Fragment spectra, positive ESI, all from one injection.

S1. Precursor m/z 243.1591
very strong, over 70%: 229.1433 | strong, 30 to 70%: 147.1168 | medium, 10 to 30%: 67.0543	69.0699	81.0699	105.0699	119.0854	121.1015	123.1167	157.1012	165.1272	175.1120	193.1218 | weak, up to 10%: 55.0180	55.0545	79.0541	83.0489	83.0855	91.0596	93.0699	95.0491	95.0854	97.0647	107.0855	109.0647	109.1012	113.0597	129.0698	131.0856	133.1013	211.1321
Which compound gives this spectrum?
A weak lead: FA 12:2;O2 methyl ester, C13H22O4, [M+H]+. Retention 366 s.
Annotated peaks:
55.0545: C4H7+ loss of C9H16O4
67.0543: C5H7+ loss of C8H16O4
69.0699: C5H9+ loss of C8H14O4
79.0541: C6H7+ loss of C7H16O4
81.0699: C6H9+ loss of C7H14O4
93.0699: C7H9+ loss of C6H14O4
95.0854: C7H11+ loss of C6H12O4
97.0647: C6H9O+ loss of C7H14O3
105.0699: C8H9+ loss of C5H14O4
107.0855: C8H11+ loss of C5H12O4
109.0647: C7H9O+ loss of C6H14O3
119.0854: C9H11+ loss of C4H12O4
123.1167: C9H15+ loss of C4H8O4
129.0698: C10H9+ loss of C3H14O4
131.0856: C10H11+ loss of C3H12O4
133.1013: C10H13+ loss of C3H10O4
147.1168: C11H15+ loss of C2H8O4
157.1012: C12H13+ loss of CH10O4
165.1272: C11H17O+ loss of C2H6O3
175.1120: C12H15O+ loss of CH8O3
193.1218: C12H17O2+ loss of CH6O2
229.1433: C12H21O4+ loss of CH2

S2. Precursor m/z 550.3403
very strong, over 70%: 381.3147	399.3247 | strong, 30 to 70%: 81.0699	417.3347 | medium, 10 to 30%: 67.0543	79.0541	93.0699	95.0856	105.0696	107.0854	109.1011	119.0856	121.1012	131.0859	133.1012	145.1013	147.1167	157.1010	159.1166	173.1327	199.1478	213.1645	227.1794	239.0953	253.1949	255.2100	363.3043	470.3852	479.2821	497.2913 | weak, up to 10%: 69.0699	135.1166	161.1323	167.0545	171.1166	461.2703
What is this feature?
Composition C27H52NO8S+; not identified further. Class: Steroids and steroid derivatives. Retention 366 s.
Annotated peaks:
67.0543: C5H7+
69.0699: C5H9+
79.0541: C6H7+
81.0699: C6H9+
93.0699: C7H9+
95.0856: C7H11+
105.0696: C8H9+
107.0854: C8H11+
109.1011: C8H13+
119.0856: C9H11+
131.0859: C10H11+
133.1012: C10H13+
135.1166: C10H15+
145.1013: C11H13+
147.1167: C11H15+
157.1010: C12H13+
159.1166: C12H15+
161.1323: C12H17+
167.0545: C5H11O6+
171.1166: C13H15+
173.1327: C13H17+
199.1478: C15H19+
213.1645: C16H21+
227.1794: C17H23+
239.0953: C9H19O5S+
253.1949: C19H25+
255.2100: C19H27+
461.2703: C27H41O4S+ loss of H11NO4
470.3852: C27H52NO5+ loss of SO3
479.2821: C27H43O5S+ loss of H9NO3
497.2913: C27H45O6S+ loss of 2 H2O + NH3

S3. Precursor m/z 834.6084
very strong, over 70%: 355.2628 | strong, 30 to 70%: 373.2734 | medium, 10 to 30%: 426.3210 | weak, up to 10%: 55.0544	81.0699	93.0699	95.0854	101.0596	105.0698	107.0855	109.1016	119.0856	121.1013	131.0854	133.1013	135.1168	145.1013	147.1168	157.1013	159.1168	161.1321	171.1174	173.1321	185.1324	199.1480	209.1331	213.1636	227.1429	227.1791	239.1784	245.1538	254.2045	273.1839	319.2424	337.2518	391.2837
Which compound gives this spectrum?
[2M+NH4]+ of C24H40O5; best candidate, uncertain: cholic acid, CC(CCC(=O)O)C1CCC2C3C(O)CC4CC(O)CCC4(C)C3CC(O)C12C. Class: Steroids and steroid derivatives. Another ion of the same compound would help confirm this. Retention 366 s.
Annotated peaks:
81.0699: C6H9+
93.0699: C7H9+
95.0854: C7H11+
105.0698: C8H9+
107.0855: C8H11+
119.0856: C9H11+
133.1013: C10H13+
145.1013: C11H13+
147.1168: C11H15+
157.1013: C12H13+
159.1168: C12H15+
185.1324: C14H17+
199.1480: C15H19+
213.1636: C16H21+
227.1791: C17H23+
245.1538: C16H21O2+
337.2518: C24H33O+
355.2628: C24H35O2+
373.2734: C24H37O3+
391.2837: C24H39O4+
426.3210: C24H44NO5+

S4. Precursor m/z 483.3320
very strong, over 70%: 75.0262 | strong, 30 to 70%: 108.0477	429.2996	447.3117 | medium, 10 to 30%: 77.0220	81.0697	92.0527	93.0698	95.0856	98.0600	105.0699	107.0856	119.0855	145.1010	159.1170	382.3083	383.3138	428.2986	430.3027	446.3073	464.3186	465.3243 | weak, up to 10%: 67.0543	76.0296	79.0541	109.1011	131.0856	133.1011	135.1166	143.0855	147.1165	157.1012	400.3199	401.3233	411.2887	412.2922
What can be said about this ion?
Likely formula C27H47NO4S ([M+H]+, ion C27H48NO4S+). The selected precursor is its M+1 isotope peak. Retention 368 s.

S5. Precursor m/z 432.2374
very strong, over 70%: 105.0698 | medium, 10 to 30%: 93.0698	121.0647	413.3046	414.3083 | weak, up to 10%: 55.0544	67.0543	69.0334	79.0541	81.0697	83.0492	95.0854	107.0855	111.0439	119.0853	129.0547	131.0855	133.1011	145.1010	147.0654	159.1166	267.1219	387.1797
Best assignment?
Tentative composition C24H34NO6+. Retention 370 s.
Annotated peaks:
69.0334: C4H5O+
93.0698: C7H9+
95.0854: C7H11+
105.0698: C8H9+
121.0647: C8H9O+
267.1219: C14H19O5+ loss of C10H15NO
387.1797: C22H27O6+ loss of C2H7N

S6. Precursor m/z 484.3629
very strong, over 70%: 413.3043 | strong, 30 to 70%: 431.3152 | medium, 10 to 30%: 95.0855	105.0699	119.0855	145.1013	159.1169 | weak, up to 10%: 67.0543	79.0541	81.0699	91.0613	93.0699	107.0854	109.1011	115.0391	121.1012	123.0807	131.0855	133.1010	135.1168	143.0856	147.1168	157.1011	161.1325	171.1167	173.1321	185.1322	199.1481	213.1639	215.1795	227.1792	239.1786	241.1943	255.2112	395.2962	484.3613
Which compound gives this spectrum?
Likely formula C27H46O6 ([M+NH4]+, ion C27H50NO6+). Class: Steroids and steroid derivatives. Retention 372 s.
Candidates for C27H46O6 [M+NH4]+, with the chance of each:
CC(CCC(O)C(C)C(=O)O)C1CCC2C3C(O)CC4CC(O)CCC4(C)C3CC(O)C12C, p=0.16
CC(CCCC(CO)C(=O)O)C1CCC2C3C(O)CC4CC(O)CCC4(C)C3CC(O)C12C, p=0.15
CC(CC(O)CC(C)C1CCC2C3C(O)CC4CC(O)CCC4(C)C3CC(O)C12C)C(=O)O, p=0.09
CC(CCCC(C)C1CCC2C3C(O)C(O)C4CC(O)CCC4(C)C3CC(O)C12C)C(=O)O, p=0.04
CC(CCC(O)C(C)C1CCC2C3C(O)CC4CC(O)CCC4(C)C3CC(O)C12C)C(=O)O, p=0.03
other, p=0.53
Annotated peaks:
67.0543: C5H7+
79.0541: C6H7+
81.0699: C6H9+
93.0699: C7H9+
95.0855: C7H11+
105.0699: C8H9+
107.0854: C8H11+
109.1011: C8H13+
115.0391: C5H7O3+
119.0855: C9H11+
131.0855: C10H11+
133.1010: C10H13+
145.1013: C11H13+
147.1168: C11H15+
157.1011: C12H13+
159.1169: C12H15+
171.1167: C13H15+
173.1321: C13H17+
199.1481: C15H19+
213.1639: C16H21+
227.1792: C17H23+
241.1943: C18H25+
255.2112: C19H27+
413.3043: C27H41O3+ loss of H9NO3
431.3152: C27H43O4+ loss of 2 H2O + NH3
484.3613: C27H50NO6+ (precursor)

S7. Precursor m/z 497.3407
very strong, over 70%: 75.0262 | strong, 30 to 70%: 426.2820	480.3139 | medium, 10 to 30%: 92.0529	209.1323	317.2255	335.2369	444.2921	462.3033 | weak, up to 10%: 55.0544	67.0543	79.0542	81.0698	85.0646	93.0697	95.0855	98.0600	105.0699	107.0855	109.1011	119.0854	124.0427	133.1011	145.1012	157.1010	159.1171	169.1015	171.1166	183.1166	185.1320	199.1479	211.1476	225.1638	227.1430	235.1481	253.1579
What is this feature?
[M+NH4]+ of C27H45NO4S, probably CSCCNC(=O)CCC(C)C1CCC2C3C(=O)CC4CC(O)CCC4(C)C3CC(O)C12C. Class: Steroids and steroid derivatives. Retention 372 s.
Candidates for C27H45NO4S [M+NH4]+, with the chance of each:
CSCCNC(=O)CCC(C)C1CCC2C3C(=O)CC4CC(O)CCC4(C)C3CC(O)C12C, p=0.75
other, p=0.25
Annotated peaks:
67.0543: C5H7+
75.0262: C3H7S+
81.0698: C6H9+
92.0529: C3H10NS+
93.0697: C7H9+
95.0855: C7H11+
98.0600: C5H8NO+
105.0699: C8H9+
107.0855: C8H11+
109.1011: C8H13+
119.0854: C9H11+
124.0427: C3H10NO2S+
133.1011: C10H13+
145.1012: C11H13+
157.1010: C12H13+
159.1171: C12H15+
169.1015: C13H13+
171.1166: C13H15+
183.1166: C14H15+
185.1320: C14H17+
199.1479: C15H19+
211.1476: C16H19+
227.1430: C16H19O+
426.2820: C27H40NOS+ loss of H9NO3
444.2921: C27H42NO2S+ loss of 2 H2O + NH3
462.3033: C27H44NO3S+ loss of H2O + NH3
480.3139: C27H46NO4S+ loss of NH3

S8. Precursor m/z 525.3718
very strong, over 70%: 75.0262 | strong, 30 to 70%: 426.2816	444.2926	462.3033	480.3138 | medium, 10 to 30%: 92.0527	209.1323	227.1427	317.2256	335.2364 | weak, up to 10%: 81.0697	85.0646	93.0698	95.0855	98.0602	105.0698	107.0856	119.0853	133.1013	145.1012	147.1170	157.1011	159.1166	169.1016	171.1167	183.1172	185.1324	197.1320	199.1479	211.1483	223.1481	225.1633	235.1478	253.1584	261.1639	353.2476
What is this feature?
Losses from the precursor: C2H7N to 480.3138. Ranked ion formulas (unconfirmed): C29H53N2O4S+ (score 0.68, explains 100%). If C29H53N2O4S+: fragments: 480.3138 C27H46NO4S+, 462.3033 C27H44NO3S+, 444.2926 C27H42NO2S+, 426.2816 C27H40NOS+, 353.2476 C16H37N2O4S+, 335.2364 C16H35N2O3S+, 317.2256 C16H33N2O2S+, 227.1427 C16H19O+, 197.1320 C15H17+, 185.1324 C14H17+, 183.1172 C14H15+, 169.1016 C13H13+, 157.1011 C12H13+, 119.0853 C9H11+, 98.0602 C5H8NO+, 95.0855 C7H11+, 92.0527 C3H10NS+, 81.0697 C6H9+, 75.0262 C3H7S+. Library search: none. Retention 373 s.

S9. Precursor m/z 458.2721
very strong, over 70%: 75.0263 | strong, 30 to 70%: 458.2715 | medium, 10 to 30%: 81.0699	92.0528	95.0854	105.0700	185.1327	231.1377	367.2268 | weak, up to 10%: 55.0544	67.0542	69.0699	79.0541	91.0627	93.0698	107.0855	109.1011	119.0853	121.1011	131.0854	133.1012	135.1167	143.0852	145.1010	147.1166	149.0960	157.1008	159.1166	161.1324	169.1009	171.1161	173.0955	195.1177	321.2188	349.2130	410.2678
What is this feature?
Ranked ion formulas (unconfirmed): C27H40NO3S+ (score 0.68, explains 95%). The first would be C27H39NO3S as [M+H]+. If C27H40NO3S+: fragment formulas: 410.2678 C26H36NO3+, 367.2268 C24H31O3+, 231.1377 C15H19O2+, 185.1327 C14H17+, 173.0955 C12H13O+, 171.1161 C13H15+, 169.1009 C13H13+, 159.1166 C12H15+, 157.1008 C12H13+, 149.0960 C10H13O+, 147.1166 C11H15+, 145.1010 C11H13+, 143.0852 C11H11+, 135.1167 C10H15+, 133.1012 C10H13+, 131.0854 C10H11+, 119.0853 C9H11+, 109.1011 C8H13+, 107.0855 C8H11+, 105.0700 C8H9+, 95.0854 C7H11+, 93.0698 C7H9+, 92.0528 C3H10NS+, 81.0699 C6H9+, 79.0541 C6H7+, 75.0263 C3H7S+, 69.0699 C5H9+, 67.0542 C5H7+, 55.0544 C4H7+. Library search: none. Retention 373 s.

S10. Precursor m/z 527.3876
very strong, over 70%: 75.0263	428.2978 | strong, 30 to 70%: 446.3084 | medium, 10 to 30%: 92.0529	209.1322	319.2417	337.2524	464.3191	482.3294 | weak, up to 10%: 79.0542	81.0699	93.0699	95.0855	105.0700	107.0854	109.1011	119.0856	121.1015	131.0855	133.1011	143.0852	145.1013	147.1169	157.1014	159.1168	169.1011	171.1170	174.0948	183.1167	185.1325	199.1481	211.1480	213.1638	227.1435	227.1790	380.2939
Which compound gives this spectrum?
Likely formula C29H51NO4S ([M+NH4]+, ion C29H55N2O4S+). Class: Steroids and steroid derivatives. Retention 375 s.
Annotated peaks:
75.0263: C3H7S+
81.0699: C6H9+
92.0529: C3H10NS+
93.0699: C7H9+
95.0855: C7H11+
105.0700: C8H9+
107.0854: C8H11+
119.0856: C9H11+
133.1011: C10H13+
145.1013: C11H13+
157.1014: C12H13+
159.1168: C12H15+
171.1170: C13H15+
174.0948: C8H16NOS+
185.1325: C14H17+
199.1481: C15H19+
213.1638: C16H21+
227.1435: C16H19O+
227.1790: C17H23+
319.2417: C16H35N2O2S+
337.2524: C16H37N2O3S+ loss of C13H18O
428.2978: C27H42NOS+ loss of C2H13NO3
446.3084: C27H44NO2S+ loss of C2H11NO2
464.3191: C27H46NO3S+ loss of C2H9NO
482.3294: C27H48NO4S+ loss of C2H7N

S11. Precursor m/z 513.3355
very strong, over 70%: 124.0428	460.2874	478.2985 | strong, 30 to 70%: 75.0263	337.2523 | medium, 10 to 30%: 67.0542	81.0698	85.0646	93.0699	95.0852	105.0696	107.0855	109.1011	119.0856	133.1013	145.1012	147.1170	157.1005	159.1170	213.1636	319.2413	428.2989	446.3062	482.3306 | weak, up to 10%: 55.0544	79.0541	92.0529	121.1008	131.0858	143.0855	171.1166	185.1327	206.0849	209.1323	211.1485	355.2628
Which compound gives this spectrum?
Tentative composition C27H49N2O5S+. Class: Steroids and steroid derivatives. Retention 378 s.
Candidates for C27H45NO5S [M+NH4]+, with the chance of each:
CC(CCC(=O)NCCS(C)(=O)=O)C1CCC2C3C(O)CC4CC(=O)CCC4(C)C3CCC12C (in silico), p=0.11
other, p=0.89
Annotated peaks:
55.0544: C4H7+
67.0542: C5H7+
75.0263: C3H7S+
79.0541: C6H7+
81.0698: C6H9+
85.0646: C5H9O+
92.0529: C3H10NS+
93.0699: C7H9+
95.0852: C7H11+
105.0696: C8H9+
107.0855: C8H11+
109.1011: C8H13+
119.0856: C9H11+
124.0428: C3H10NO2S+
131.0858: C10H11+
133.1013: C10H13+
143.0855: C11H11+
145.1012: C11H13+
147.1170: C11H15+
157.1005: C12H13+
159.1170: C12H15+
171.1166: C13H15+
185.1327: C14H17+
206.0849: C8H16NO3S+
211.1485: C16H19+
213.1636: C16H21+
355.2628: C24H35O2+ loss of C3H14N2O3S
460.2874: C27H42NO3S+ loss of 2 H2O + NH3
478.2985: C27H44NO4S+ loss of H2O + NH3

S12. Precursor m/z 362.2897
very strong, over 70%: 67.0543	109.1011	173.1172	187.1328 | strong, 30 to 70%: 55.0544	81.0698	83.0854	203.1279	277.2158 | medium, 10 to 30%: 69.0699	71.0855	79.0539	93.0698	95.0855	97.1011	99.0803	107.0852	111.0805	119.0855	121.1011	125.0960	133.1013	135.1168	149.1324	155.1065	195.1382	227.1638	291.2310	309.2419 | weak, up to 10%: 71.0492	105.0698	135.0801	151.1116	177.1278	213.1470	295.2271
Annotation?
Likely formula C19H36O5 ([M+NH4]+, ion C19H40NO5+). Retention 378 s.
Annotated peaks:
55.0544: C4H7+
67.0543: C5H7+
69.0699: C5H9+
71.0492: C4H7O+
71.0855: C5H11+
79.0539: C6H7+
81.0698: C6H9+
83.0854: C6H11+
93.0698: C7H9+
95.0855: C7H11+
97.1011: C7H13+
99.0803: C6H11O+
105.0698: C8H9+
107.0852: C8H11+
109.1011: C8H13+
111.0805: C7H11O+
119.0855: C9H11+
125.0960: C8H13O+
133.1013: C10H13+
135.0801: C9H11O+
135.1168: C10H15+
149.1324: C11H17+
151.1116: C10H15O+
155.1065: C9H15O2+
173.1172: C9H17O3+ loss of C10H23NO2
177.1278: C12H17O+ loss of C7H23NO4
187.1328: C10H19O3+ loss of C9H21NO2
195.1382: C12H19O2+ loss of C7H21NO3
203.1279: C10H19O4+ loss of C9H21NO
277.2158: C18H29O2+ loss of CH11NO3
291.2310: C19H31O2+ loss of H9NO3
295.2271: C18H31O3+ loss of CH9NO2
309.2419: C19H33O3+ loss of 2 H2O + NH3

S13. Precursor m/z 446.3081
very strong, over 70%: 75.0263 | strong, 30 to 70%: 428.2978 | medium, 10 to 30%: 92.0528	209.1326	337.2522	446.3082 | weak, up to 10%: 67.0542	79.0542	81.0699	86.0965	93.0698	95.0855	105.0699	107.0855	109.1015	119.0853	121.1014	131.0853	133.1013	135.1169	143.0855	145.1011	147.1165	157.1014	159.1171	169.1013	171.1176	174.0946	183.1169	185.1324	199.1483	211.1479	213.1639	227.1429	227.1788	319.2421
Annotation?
Tentative composition C27H44NO2S+. Retention 380 s.
Annotated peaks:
67.0542: C5H7+
75.0263: C3H7S+
79.0542: C6H7+
81.0699: C6H9+
92.0528: C3H10NS+
93.0698: C7H9+
95.0855: C7H11+
105.0699: C8H9+
107.0855: C8H11+
119.0853: C9H11+
131.0853: C10H11+
133.1013: C10H13+
143.0855: C11H11+
145.1011: C11H13+
157.1014: C12H13+
159.1171: C12H15+
171.1176: C13H15+
174.0946: C8H16NOS+
185.1324: C14H17+
199.1483: C15H19+
209.1326: C16H17+
213.1639: C16H21+
227.1429: C16H19O+
227.1788: C17H23+
319.2421: C24H31+ loss of C3H13NO2S
337.2522: C24H33O+ loss of C3H11NOS
428.2978: C27H42NOS+ loss of H2O
446.3082: C27H44NO2S+ (precursor)

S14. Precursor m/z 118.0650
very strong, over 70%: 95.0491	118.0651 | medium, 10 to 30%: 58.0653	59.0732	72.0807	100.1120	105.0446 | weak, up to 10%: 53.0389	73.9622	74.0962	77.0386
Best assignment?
Composition C8H8N+; not identified further. Retention 380 s.

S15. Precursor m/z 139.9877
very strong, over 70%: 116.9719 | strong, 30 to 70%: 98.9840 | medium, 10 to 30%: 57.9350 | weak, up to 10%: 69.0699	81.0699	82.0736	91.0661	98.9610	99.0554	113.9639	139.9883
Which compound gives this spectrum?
Likely inorganic or metal-containing ion. This scan alone may not settle the call. Retention 380 s.

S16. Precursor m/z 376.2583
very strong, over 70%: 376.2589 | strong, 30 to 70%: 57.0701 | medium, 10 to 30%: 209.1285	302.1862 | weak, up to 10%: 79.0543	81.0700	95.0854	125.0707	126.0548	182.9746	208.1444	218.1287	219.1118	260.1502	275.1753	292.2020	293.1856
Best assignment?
[M+H]+ of C21H33N3O3, probably CC(C)(C)C(=O)Nc1cc(NC(=O)C(C)(C)C)cc(NC(=O)C(C)(C)C)c1. Class: Benzene and substituted derivatives. Retention 382 s.
Candidates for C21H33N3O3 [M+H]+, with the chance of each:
CC(C)(C)C(=O)Nc1cc(NC(=O)C(C)(C)C)cc(NC(=O)C(C)(C)C)c1, p=0.75
other, p=0.25
Annotated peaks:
57.0701: C4H9+ (*C(C)(C)C)
125.0707: C6H9N2O+
126.0548: C6H8NO2+
208.1444: C11H18N3O+ loss of C10H16O2
209.1285: C11H17N2O2+ loss of C10H17NO
218.1287: C12H16N3O+ loss of C9H18O2
275.1753: C16H23N2O2+ (*c1cc(NC(=O)C(C)(C)C)cc(NC(=O)C(C)(C)C)c1)
292.2020: C16H26N3O2+ (*Nc1cc(NC(=O)C(C)(C)C)cc(NC(=O)C(C)(C)C)c1)
293.1856: C16H25N2O3+ loss of C5H9N
302.1862: C17H24N3O2+ loss of C4H10O
376.2589: C21H34N3O3+ (precursor)

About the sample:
Organism or sample type: Mus musculus
MS platform: Q Exactive
Study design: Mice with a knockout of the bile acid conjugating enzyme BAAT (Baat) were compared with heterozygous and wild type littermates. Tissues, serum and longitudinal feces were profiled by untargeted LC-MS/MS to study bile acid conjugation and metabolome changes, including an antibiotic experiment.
Extract: 70% methanol
Material: feces
Genotype: Baat knockout
Project: BAAT knockout mouse metabolome
Accession: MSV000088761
